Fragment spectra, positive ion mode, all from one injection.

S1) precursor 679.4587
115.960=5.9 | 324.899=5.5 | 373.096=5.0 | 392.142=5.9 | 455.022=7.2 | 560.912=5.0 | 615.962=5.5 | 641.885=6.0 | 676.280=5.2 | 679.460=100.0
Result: Tentative composition C33H68NaO12+. This ion alone may not settle the call. tR 314 s.

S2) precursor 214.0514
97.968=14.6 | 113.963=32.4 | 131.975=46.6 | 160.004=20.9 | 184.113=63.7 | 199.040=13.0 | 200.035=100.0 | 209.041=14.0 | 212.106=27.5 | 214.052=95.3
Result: Likely iron adduct ion: FeC8H16NO2+. tR 301 s.

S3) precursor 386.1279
129.066=5.1 "C5H9N2O2+" | 156.012=6.4 "C6H6NO2S+" | 162.098=3.8 | 215.095=4.0 "C8H15N4OS+ (loss of C10H5NO2)" | 229.108=36.9 "C12H13N4O+ (loss of C6H7NO2S)" | 230.114=10.7 | 231.124=17.0 "C12H15N4O+ (loss of C6H5NO2S)" | 274.076=3.9 "C12H12N5OS+ (loss of C6H8O2)" | 305.070=3.5 "C13H13N4O3S+ (loss of C5H7N)" | 386.128=100.0 "C18H20N5O3S+ (precursor)"
Result: C18H20N5O3S+; most likely C18H19N5O3S as [M+H]+. No structure assigned. tR 287 s.

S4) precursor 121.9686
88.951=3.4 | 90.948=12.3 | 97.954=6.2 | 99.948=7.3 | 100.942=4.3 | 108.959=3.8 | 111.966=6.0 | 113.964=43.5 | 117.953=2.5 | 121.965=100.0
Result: Likely inorganic or metal-containing ion. tR 313 s.

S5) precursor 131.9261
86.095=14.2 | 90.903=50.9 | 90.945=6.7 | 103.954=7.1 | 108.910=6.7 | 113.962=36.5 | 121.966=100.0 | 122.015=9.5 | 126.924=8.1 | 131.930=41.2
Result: Likely inorganic or metal-containing ion. tR 292 s.

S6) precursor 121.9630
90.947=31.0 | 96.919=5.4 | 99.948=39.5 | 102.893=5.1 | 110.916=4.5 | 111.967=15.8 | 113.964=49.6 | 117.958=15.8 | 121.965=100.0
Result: Likely inorganic or metal-containing ion. tR 321 s.

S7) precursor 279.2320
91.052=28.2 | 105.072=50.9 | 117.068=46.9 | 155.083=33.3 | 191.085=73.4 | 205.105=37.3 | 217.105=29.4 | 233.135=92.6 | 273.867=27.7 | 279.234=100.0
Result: Tentative composition C18H31O2+. tR 286 s.

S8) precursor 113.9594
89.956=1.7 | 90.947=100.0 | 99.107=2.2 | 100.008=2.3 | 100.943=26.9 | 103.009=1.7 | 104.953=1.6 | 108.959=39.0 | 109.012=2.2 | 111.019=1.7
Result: Likely inorganic or metal-containing ion. tR 320 s.

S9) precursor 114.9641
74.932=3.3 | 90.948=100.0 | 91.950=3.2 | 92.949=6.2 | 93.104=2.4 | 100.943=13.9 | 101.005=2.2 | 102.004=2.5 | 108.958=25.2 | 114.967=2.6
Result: Likely inorganic or metal-containing ion. tR 292 s.

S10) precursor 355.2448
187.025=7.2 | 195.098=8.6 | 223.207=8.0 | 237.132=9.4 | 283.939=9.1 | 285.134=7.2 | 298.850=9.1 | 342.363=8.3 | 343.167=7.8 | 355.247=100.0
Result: Tentative composition C18H36NaO5+. This ion alone may not settle the call. tR 287 s.

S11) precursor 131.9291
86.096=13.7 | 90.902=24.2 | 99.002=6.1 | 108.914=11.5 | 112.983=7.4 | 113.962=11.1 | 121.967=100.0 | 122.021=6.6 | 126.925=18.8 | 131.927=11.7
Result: Likely inorganic or metal-containing ion. tR 321 s.

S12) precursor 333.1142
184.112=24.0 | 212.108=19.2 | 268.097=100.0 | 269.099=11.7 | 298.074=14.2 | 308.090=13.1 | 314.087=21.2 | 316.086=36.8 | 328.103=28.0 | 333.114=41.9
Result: Likely metal adduct ion. tR 301 s.

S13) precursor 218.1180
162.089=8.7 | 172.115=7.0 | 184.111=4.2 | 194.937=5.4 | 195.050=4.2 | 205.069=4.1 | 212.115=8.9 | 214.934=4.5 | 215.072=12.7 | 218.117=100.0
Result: Tentative composition C13H16NO2+. tR 302 s.

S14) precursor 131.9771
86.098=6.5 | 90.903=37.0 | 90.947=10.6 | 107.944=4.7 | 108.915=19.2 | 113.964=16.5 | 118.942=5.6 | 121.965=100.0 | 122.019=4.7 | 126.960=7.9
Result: Likely inorganic or metal-containing ion. tR 313 s.

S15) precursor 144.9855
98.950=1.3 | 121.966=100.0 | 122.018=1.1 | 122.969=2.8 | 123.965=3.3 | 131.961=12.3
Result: Tentative composition C5H2N2NaS+. Some main peaks are unassigned, so the spectrum may be mixed. tR 321 s.

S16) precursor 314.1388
184.112=12.5 "C13H14N+ (loss of C5H6O4)" | 185.117=2.8 | 212.106=10.9 "C14H14NO+ (loss of C4H6O3)" | 213.115=1.7 | 268.097=100.0 "C16H14NO3+ (loss of C2H6O)" | 269.099=17.2 | 270.102=1.9 | 286.106=8.1 "C16H16NO4+ (loss of C2H4)" | 287.115=2.0 | 314.143=8.2
Result: [M+H]+ of C18H19NO4, probably Coumarin 314, CCOC(=O)c1cc2cc3c4c(c2oc1=O)CCCN4CCC3. Likely class: Coumarins and derivatives. tR 297 s.
Structure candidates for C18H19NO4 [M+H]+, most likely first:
- Coumarin 314, CCOC(=O)c1cc2cc3c4c(c2oc1=O)CCCN4CCC3 (0.89)
- none of these (0.11)

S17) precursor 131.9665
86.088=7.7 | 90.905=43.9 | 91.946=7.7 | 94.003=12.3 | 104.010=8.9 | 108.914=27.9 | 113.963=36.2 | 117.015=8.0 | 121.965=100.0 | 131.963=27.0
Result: Likely inorganic or metal-containing ion. tR 318 s.

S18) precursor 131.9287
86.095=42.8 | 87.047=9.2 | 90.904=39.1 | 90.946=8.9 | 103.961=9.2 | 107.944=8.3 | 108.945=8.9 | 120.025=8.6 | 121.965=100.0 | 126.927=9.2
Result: Likely inorganic or metal-containing ion. tR 296 s.

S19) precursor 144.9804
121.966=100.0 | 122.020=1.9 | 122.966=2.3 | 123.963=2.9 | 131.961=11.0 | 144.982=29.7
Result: Likely inorganic or metal-containing ion. tR 293 s.

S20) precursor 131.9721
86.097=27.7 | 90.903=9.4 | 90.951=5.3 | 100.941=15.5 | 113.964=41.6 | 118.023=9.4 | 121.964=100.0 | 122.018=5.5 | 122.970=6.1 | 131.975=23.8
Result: Likely inorganic or metal-containing ion. tR 315 s.

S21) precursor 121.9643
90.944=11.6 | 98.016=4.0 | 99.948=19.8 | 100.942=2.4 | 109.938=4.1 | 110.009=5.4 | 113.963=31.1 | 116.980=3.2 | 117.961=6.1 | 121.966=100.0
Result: Likely inorganic or metal-containing ion. tR 320 s.

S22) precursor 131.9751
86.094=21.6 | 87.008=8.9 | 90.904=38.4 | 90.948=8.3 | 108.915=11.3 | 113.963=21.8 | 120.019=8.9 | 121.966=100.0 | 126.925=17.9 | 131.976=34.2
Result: Likely inorganic or metal-containing ion. tR 312 s.

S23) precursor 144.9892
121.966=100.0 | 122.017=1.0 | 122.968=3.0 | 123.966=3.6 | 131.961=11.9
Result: Likely inorganic or metal-containing ion. tR 290 s.

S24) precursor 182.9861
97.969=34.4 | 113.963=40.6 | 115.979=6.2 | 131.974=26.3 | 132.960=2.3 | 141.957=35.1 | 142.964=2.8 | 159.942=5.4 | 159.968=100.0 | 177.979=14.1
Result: Likely inorganic or metal-containing ion. tR 291 s.

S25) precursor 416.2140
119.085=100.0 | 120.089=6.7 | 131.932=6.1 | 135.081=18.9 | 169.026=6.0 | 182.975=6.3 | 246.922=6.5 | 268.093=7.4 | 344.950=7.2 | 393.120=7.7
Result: Formula: undetermined. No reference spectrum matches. tR 311 s.

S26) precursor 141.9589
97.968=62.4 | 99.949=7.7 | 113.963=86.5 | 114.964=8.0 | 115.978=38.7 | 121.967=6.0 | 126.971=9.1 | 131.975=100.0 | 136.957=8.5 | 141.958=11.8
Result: Likely inorganic or metal-containing ion. tR 296 s.

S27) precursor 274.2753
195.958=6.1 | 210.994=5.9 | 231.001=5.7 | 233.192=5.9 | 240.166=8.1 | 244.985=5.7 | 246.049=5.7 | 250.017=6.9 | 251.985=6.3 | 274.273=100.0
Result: Tentative composition C16H36NO2+. A better scan would help confirm this. tR 289 s.

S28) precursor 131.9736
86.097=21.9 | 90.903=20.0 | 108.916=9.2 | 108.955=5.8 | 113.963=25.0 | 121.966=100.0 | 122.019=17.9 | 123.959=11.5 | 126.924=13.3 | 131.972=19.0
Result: Likely iron adduct ion: FeC2H6NO2+. tR 315 s.

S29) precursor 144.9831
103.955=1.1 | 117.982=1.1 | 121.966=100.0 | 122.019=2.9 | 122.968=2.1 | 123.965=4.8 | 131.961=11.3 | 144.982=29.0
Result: Likely inorganic or metal-containing ion. tR 314 s.

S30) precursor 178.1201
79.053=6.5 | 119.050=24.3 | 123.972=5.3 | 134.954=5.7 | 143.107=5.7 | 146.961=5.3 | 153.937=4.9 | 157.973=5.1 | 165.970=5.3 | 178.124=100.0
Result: Formula: undetermined. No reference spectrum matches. tR 284 s.

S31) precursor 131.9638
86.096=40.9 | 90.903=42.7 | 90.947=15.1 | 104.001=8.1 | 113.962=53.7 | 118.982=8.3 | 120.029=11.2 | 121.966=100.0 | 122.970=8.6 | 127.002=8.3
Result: Likely inorganic or metal-containing ion. tR 295 s.

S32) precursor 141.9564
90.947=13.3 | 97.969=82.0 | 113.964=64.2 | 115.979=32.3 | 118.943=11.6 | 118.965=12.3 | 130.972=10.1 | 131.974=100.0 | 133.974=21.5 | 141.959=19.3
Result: Likely inorganic or metal-containing ion. tR 293 s.

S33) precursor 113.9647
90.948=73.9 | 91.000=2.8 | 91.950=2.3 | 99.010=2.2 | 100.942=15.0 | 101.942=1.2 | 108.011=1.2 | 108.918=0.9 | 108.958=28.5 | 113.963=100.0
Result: Likely iron adduct ion: FeC2H4NO+. tR 308 s.

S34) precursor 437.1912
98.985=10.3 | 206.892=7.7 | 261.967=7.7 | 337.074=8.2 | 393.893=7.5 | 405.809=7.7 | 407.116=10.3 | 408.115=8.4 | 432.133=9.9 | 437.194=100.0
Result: Tentative composition C24H30NaO6+. A better scan would help confirm this. tR 311 s.

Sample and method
Source given for the study: Homo sapiens
Acquired on: maXis
Study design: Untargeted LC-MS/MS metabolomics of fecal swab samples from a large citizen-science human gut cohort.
Title: AmericanGut3K dataset
Tags: Fecal
